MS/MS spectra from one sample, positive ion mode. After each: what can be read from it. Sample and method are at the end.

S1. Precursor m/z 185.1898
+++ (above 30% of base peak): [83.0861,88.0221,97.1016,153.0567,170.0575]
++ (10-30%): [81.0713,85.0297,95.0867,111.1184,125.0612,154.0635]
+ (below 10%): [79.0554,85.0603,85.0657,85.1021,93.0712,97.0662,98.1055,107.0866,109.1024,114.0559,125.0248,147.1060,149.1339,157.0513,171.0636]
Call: Ion C12H25O+, likely [M+H]+ of C12H24O; structure open. Much of the strong signal is not assigned to this ion. Retention 0.4 min.

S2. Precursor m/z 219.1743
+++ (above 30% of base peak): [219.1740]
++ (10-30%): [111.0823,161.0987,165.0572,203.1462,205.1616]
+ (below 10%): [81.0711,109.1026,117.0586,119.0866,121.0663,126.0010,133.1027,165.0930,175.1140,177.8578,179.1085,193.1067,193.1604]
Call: Ion formula probably C15H23O+. Retention 0.4 min.

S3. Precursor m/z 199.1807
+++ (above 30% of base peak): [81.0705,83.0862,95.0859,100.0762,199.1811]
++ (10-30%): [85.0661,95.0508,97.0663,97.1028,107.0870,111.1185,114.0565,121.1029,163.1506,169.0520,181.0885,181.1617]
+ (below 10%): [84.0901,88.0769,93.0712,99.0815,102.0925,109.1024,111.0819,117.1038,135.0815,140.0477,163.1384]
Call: Ion formula probably C11H23N2O+. Another ion of the same compound would help confirm this. Retention 0.5 min.

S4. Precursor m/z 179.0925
+++ (above 30% of base peak): [137.0822 [C6H9N4+ (C2H2O lost)]]
++ (10-30%): [95.0620,119.0509,147.0441 [C7H5N3O+•],179.0951 [precursor]]
+ (below 10%): [81.0711,91.0552,94.0794,95.0504,95.0865,100.8753,105.0345,105.0710,107.0866,110.0728,111.0818,120.0564,121.0660,121.1021,125.0611,135.0817,137.0612,138.0873,152.0719,161.0614,161.0839,161.1350,163.1497]
Call: Ion formula probably C8H11N4O+. This scan alone may not settle the call. Estimated probability 0.78. Retention 0.5 min.

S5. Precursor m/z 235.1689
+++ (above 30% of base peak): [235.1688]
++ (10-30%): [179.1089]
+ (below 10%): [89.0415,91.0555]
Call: Ion formula C15H23O2+; adduct and structure open. This scan alone may not settle the call. Retention 0.5 min.

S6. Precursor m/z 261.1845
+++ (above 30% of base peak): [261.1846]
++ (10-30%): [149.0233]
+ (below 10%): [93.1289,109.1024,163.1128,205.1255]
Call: Fragments with one fitting formula: 163.1128 C11H15O+, 109.1024 C8H13+. Retention 0.5 min.

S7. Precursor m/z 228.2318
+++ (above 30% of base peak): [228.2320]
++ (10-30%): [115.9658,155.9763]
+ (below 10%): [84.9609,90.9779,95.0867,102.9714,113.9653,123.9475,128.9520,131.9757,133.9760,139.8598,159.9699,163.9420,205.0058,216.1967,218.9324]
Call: Ion formula probably C14H30NO+. This scan alone may not settle the call. Retention 0.5 min.

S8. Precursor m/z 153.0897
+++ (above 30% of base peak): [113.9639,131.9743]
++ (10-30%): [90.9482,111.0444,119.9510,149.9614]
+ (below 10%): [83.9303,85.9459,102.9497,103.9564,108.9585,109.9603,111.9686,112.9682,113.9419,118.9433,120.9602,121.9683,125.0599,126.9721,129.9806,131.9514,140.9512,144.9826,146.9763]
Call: Reads as inorganic or metal-containing ion. Estimated probability 0.80. Retention 0.5 min.

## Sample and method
Listed for the study as a whole: Homo sapiens, environmental samples
Mass spectrometer: Orbitrap (Q-Exactive)
Preparation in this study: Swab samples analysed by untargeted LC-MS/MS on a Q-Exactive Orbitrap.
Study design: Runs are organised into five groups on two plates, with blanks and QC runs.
Material: swab
